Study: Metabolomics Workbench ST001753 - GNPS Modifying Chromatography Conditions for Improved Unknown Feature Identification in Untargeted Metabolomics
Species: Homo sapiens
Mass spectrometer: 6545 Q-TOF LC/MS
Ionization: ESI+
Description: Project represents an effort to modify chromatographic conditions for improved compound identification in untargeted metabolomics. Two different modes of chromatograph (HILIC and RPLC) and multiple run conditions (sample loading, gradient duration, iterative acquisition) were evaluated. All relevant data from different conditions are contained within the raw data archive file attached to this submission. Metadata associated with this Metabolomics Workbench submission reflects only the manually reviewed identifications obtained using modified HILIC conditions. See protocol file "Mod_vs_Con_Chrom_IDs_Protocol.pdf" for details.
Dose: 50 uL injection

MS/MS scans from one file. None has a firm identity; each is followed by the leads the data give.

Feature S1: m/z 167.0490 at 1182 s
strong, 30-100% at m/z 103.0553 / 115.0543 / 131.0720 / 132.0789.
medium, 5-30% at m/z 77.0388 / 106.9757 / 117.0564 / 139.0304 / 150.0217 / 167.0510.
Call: Losses from the precursor: NH3 to 150.0217, HCl to 131.0720.

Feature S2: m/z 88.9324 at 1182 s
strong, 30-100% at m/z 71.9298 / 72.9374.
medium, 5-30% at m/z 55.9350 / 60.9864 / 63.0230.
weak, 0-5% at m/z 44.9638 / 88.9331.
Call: Likely inorganic or metal-containing ion. Confidence 0.80.

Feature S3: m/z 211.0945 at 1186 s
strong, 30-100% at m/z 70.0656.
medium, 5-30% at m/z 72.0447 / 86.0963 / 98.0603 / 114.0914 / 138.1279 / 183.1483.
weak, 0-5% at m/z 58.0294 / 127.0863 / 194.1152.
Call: Fragments with one fitting formula: 72.0447 C3H6NO+, 70.0656 C4H8N+.

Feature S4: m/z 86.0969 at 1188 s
strong, 30-100% at m/z 41.0389 [C3H5+ loss of C2H7N] / 43.0546 [C3H7+ loss of C2H5N] / 44.0498 [C2H6N+ loss of C3H6] / 44.9925 / 56.0500 [C3H6N+ loss of C2H6].
medium, 5-30% at m/z 42.0339 [C2H4N+ loss of C3H8] / 57.0575 / 57.9419 / 58.0649 [C3H8N+ loss of C2H4] / 59.9899.
Call: C5H12N+; most likely C5H11N as [M+H]+. No structure assigned. Confidence 0.83.
Ranked candidates for C5H11N [M+H]+: 0.05 1-propylaziridine, CCCN1CC1; 0.05 3-methylbutan-1-imine, CC(C)CC=N; 0.04 pentan-2-imine, CCCC(C)=N; 0.86 other

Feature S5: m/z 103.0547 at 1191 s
strong, 30-100% at m/z 77.0388 [C6H5+ loss of C2H2].
medium, 5-30% at m/z 44.9921 / 51.0233 [C4H3+ loss of C4H4] / 103.0537 [C8H7+ precursor].
weak, 0-5% at m/z 46.9868 / 72.9374 / 74.9386.
Call: Best ion formula, uncertain: C8H7+. Confidence 0.81.

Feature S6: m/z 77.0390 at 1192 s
strong, 30-100% at m/z 46.9874 / 51.0235 [C4H3+ loss of C2H2].
medium, 5-30% at m/z 42.0463 / 74.0138.
Call: Best ion formula, uncertain: C6H5+. Possibly formed in the source. Confidence 0.78.

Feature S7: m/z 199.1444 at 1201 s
strong, 30-100% at m/z 72.0813 [C4H10N+] / 126.1274 [C8H16N+ loss of C2H3NO2].
medium, 5-30% at m/z 100.0758 [C5H10NO+ loss of C5H9NO] / 109.0996.
weak, 0-5% at m/z 55.0543 [C4H7+] / 68.9815 / 83.0313 / 86.0954 / 154.1234 [C9H16NO+ loss of CH3NO] / 171.1483.
Call: C10H19N2O2+; most likely C10H18N2O2 as [M+H]+. No structure assigned. Class: Carboxylic acids and derivatives. Confidence 0.83.
Ranked candidates for C10H18N2O2 [M+H]+: 0.51 3,6-Diisopropylpiperazine-2,5-dione, CC(C)C1NC(=O)C(C(C)C)NC1=O; 0.49 other

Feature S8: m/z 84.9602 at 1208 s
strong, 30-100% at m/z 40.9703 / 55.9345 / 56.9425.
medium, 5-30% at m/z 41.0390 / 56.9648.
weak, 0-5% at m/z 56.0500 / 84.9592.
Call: Likely inorganic or metal-containing ion. Confidence 0.80.

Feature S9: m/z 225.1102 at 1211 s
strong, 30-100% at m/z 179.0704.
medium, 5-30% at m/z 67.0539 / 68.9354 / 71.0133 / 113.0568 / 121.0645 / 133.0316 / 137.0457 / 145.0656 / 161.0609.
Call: Fragments with one fitting formula: 137.0457 C5H5N4O+, 121.0645 C8H9O+, 67.0539 C5H7+.

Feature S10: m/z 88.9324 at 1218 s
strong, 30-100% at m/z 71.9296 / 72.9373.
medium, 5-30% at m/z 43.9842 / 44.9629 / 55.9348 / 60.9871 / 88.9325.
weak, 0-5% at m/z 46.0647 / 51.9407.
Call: Likely inorganic or metal-containing ion. Confidence 0.80.

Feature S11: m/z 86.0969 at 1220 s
strong, 30-100% at m/z 41.0392 [C3H5+ loss of C2H7N] / 43.0548 [C3H7+ loss of C2H5N] / 44.0503 [C2H6N+ loss of C3H6].
medium, 5-30% at m/z 57.0587.
weak, 0-5% at m/z 56.9352 / 57.9353 / 69.0682.
Call: Best ion formula, uncertain: C5H12N+. This spectrum alone may not be enough to confirm it. Confidence 0.80.
Ranked candidates for C5H11N [M+H]+: 0.04 1-propylaziridine, CCCN1CC1; 0.03 3-methylbutan-1-imine, CC(C)CC=N; 0.03 pentan-2-imine, CCCC(C)=N; 0.90 other

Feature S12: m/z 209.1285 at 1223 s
strong, 30-100% at m/z 69.0701 [C5H9+] / 113.0711 [C5H9N2O+ loss of C6H8O] / 124.1116 [C8H14N+ loss of C3H3NO2] / 152.0579 [C7H8N2O2+•] / 209.1293 [C11H17N2O2+ precursor].
medium, 5-30% at m/z 96.0449 [C5H6NO+] / 153.0666 [C7H9N2O2+ loss of C4H8] / 153.1383 [C9H17N2+ loss of C2O2] / 163.1240 / 181.1334 [C10H17N2O+ loss of CO].
Call: Best ion formula, uncertain: C11H17N2O2+. This spectrum alone may not be enough to confirm it. Confidence 0.53.

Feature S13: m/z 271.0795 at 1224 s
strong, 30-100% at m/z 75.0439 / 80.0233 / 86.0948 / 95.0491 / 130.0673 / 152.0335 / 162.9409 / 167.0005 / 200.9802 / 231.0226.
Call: Fragments with one fitting formula: 95.0491 C6H7O+, 75.0439 C3H7O2+.

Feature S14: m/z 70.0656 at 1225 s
strong, 30-100% at m/z 70.0653 [C4H8N+ precursor].
medium, 5-30% at m/z 41.0384 [C3H5+ loss of CH3N] / 43.0544 [C3H7+ loss of HCN] / 55.0428.
weak, 0-5% at m/z 43.2704 / 43.9553 / 53.9388 / 55.0635 / 68.0496.
Call: Ion formula C4H8N+; adduct and structure open. Confidence 0.99.

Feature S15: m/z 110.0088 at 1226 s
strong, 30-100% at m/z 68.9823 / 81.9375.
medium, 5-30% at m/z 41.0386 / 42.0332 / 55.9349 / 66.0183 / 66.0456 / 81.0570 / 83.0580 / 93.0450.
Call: Likely inorganic or metal-containing ion. Confidence 0.80.

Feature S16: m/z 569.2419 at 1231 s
strong, 30-100% at m/z 393.2100 [C16H34NaO9+] / 569.2402 [C22H42NaO15+ precursor].
medium, 5-30% at m/z 44.0494 / 245.0796 [C14H13O4+] / 394.2100 / 450.3069 / 528.2050.
weak, 0-5% at m/z 268.1599 / 328.1087 / 499.6772.
Call: C22H42NaO15+; most likely C22H42O15 as [M+Na]+. No structure assigned. A better scan would help confirm this. Confidence 0.75.
Ranked candidates for C22H42O15 [M+Na]+: 0.11 O=C(O)C1OC(OCCOCCOCCOCCOCCOCCOCCOCCO)C(O)C(O)C1O (in silico); 0.89 other

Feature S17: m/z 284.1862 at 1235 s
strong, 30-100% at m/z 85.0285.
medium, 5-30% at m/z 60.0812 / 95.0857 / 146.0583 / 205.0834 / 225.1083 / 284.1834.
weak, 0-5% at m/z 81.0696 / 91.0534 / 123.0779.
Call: Ranked ion formulas (unconfirmed): C15H26NO4+, score 0.50. If C15H26NO4+: peaks explained: 95.0857 C7H11+, 85.0285 C4H5O2+, 81.0696 C6H9+, 60.0812 C3H10N+.

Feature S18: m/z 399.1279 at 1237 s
strong, 30-100% at m/z 399.1280 [C17H20N4NaO6+ precursor].
medium, 5-30% at m/z 279.0846 [C13H12N4NaO2+].
weak, 0-5% at m/z 69.0703 [C5H9+] / 70.0665 / 167.0851 [C13H11+] / 213.1223 [C10H17N2O3+] / 265.0689 / 275.0610 / 356.1233 / 382.0996 [C17H17N3NaO6+ loss of NH3].
Call: [M+Na]+ of C17H20N4O6; best candidate, uncertain: Riboflavin, Cc1cc2nc3c(=O)[nH]c(=O)nc-3n(CC(O)C(O)C(O)CO)c2cc1C. Class: Pteridines and derivatives. Confidence 0.58.
Ranked candidates for C17H20N4O6 [M+Na]+: 0.58 Riboflavin, Cc1cc2nc3c(=O)[nH]c(=O)nc-3n(CC(O)C(O)C(O)CO)c2cc1C; 0.04 Cc1ccc2c(nc3c(=O)[nH]c(=O)nc-3n2CC(O)C(O)C(O)CO)c1C; 0.38 other

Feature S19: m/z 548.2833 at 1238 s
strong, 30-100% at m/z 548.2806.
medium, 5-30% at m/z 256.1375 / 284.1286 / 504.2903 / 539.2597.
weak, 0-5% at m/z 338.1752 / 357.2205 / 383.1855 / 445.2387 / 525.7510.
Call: Losses from the precursor: CO2 to 504.2903.

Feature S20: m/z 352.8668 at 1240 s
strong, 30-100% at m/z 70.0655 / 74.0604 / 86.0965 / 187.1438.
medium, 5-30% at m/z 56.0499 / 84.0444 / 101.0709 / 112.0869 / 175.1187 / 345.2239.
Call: Fragments with one fitting formula: 112.0869 C5H10N3+, 101.0709 C4H9N2O+, 86.0965 C5H12N+, 84.0444 C4H6NO+, 74.0604 C3H8NO+, 70.0655 C4H8N+, 56.0499 C3H6N+.

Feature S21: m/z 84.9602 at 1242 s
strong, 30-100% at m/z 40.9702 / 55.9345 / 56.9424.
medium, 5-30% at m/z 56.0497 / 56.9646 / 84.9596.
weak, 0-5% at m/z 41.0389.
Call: Likely inorganic or metal-containing ion. Confidence 0.80.

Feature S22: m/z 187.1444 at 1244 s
strong, 30-100% at m/z 56.0502 [C3H6N+] / 58.0651 [C3H8N+] / 74.0610 / 82.0641 [C5H8N+] / 84.0447 [C4H6NO+] / 86.0599 [C4H8NO+] / 86.0964 [C5H12N+] / 114.9667.
medium, 5-30% at m/z 41.0385 [C3H5+] / 81.0438 [C4H5N2+].
Call: Best ion formula, uncertain: C9H19N2O2+. Confidence 0.56.

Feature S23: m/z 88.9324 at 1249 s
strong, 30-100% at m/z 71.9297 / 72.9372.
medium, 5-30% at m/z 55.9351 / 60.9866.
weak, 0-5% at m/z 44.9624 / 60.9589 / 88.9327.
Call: Likely inorganic or metal-containing ion. Confidence 0.80.

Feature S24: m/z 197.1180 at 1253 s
strong, 30-100% at m/z 93.0704 [C7H9+] / 105.0694 [C8H9+ loss of C3H8O3] / 107.0853 [C8H11+ loss of C3H6O3] / 133.1004 [C10H13+ loss of CH2O2 + H2O] / 179.1056 [C11H15O2+ loss of H2O].
medium, 5-30% at m/z 43.0185 [C2H3O+] / 79.0538 [C6H7+] / 91.0543 [C7H7+] / 119.0863 [C9H11+ loss of C2H6O3] / 161.0959 [C11H13O+ loss of 2 H2O].
Call: Likely Loliolide, CC1(C)CC(O)CC2(C)OC(=O)C=C12 (C11H16O3, [M+H]+). Confidence 0.72.
Ranked candidates for C11H16O3 [M+H]+: 0.72 Loliolide, CC1(C)CC(O)CC2(C)OC(=O)C=C12; 0.05 9-ethyl-8-hydroxy-4-oxatricyclo[5.2.1.02,6]decan-3-one, CCC1C(O)C2CC1C1C(=O)OCC21; 0.04 8-ethyl-9-hydroxy-4-oxatricyclo[5.2.1.02,6]decan-3-one, CCC1C(O)C2CC1C1COC(=O)C21; 0.04 8-hydroxy-5,5-dimethyl-4-oxatricyclo[5.2.1.02,6]decan-3-one, CC1(C)OC(=O)C2C3CC(O)C(C3)C21; 0.15 other

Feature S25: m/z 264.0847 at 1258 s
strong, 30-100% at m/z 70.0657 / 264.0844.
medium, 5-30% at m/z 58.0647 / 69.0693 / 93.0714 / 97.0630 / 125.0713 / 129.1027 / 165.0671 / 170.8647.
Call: Fragments with one fitting formula: 125.0713 C6H9N2O+, 69.0693 C5H9+, 58.0647 C3H8N+.

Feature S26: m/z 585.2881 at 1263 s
strong, 30-100% at m/z 116.0705 [C5H10NO2+] / 173.0920 [C7H13N2O3+] / 260.1245 [C10H18N3O5+] / 326.1706 [C15H24N3O5+] / 377.1827 / 395.1931 / 452.2130 [C20H30N5O7+].
medium, 5-30% at m/z 74.0604 [C3H8NO+] / 361.1715 [C14H25N4O7+] / 408.1879 [C18H26N5O6+].
Call: Best ion formula, uncertain: C25H41N6O10+. Confidence 0.58.

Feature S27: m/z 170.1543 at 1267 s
strong, 30-100% at m/z 57.0704 [C4H9+] / 58.0290 [C2H4NO+] / 96.9371 / 170.1530 [C10H20NO+ precursor].
medium, 5-30% at m/z 52.9483 / 71.0855 [C5H11+ loss of C5H9NO] / 72.0814 [C4H10N+ loss of C6H10O] / 78.9511 / 92.9661 / 93.9735.
Call: Best ion formula, uncertain: C10H20NO+. Confidence 0.62.

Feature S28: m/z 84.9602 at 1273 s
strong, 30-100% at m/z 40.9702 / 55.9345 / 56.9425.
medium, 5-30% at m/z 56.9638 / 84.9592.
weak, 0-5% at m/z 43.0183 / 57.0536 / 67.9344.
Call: Likely inorganic or metal-containing ion. Confidence 0.80.

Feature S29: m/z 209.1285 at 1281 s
strong, 30-100% at m/z 96.0446 [C5H6NO+] / 111.0917 [C6H11N2+ loss of C5H6O2] / 124.1121 [C8H14N+ loss of C3H3NO2] / 125.0707 [C6H9N2O+ loss of C5H8O] / 152.0580 [C7H8N2O2+•] / 153.1384 [C9H17N2+ loss of C2O2] / 209.1280 [C11H17N2O2+ precursor].
medium, 5-30% at m/z 41.0394 [C3H5+] / 68.0497 [C4H6N+] / 69.0699 [C5H9+].
Call: Best ion formula, uncertain: C11H17N2O2+. Confidence 0.78.

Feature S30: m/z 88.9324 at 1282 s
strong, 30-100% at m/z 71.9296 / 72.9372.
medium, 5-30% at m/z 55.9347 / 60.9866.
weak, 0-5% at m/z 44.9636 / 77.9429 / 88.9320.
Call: Likely inorganic or metal-containing ion. Confidence 0.80.

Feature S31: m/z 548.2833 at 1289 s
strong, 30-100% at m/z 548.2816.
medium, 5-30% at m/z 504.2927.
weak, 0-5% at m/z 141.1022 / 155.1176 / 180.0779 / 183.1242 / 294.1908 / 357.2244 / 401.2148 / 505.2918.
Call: Losses from the precursor: CO2 to 504.2927. Fragments with one fitting formula: 155.1176 C8H15N2O+, 141.1022 C7H13N2O+. Ranked ion formulas (unconfirmed): C24H42N3O11+, score 0.24.

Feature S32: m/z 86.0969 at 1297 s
strong, 30-100% at m/z 41.0391 [C3H5+ loss of C2H7N] / 43.0545 [C3H7+ loss of C2H5N] / 44.0502 [C2H6N+ loss of C3H6] / 56.9354.
medium, 5-30% at m/z 42.0343 [C2H4N+ loss of C3H8] / 43.0436 / 44.0132 / 57.9355 / 57.9425 / 86.0951.
Call: Best ion formula, uncertain: C5H12N+. This spectrum alone may not be enough to confirm it. Confidence 0.53.

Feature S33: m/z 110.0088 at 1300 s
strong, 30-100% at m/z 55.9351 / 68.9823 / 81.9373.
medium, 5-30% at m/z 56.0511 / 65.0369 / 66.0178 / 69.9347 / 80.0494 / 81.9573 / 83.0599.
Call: Likely inorganic or metal-containing ion. Confidence 0.80.

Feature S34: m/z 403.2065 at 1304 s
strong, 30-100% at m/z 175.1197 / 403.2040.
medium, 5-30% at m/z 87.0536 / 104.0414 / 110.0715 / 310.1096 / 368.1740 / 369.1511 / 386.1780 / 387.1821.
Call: Losses from the precursor: NH3 to 386.1780. Fragments with one fitting formula: 110.0715 C5H8N3+. Ranked ion formulas (unconfirmed): C22H31N2O3S+, score 0.33.
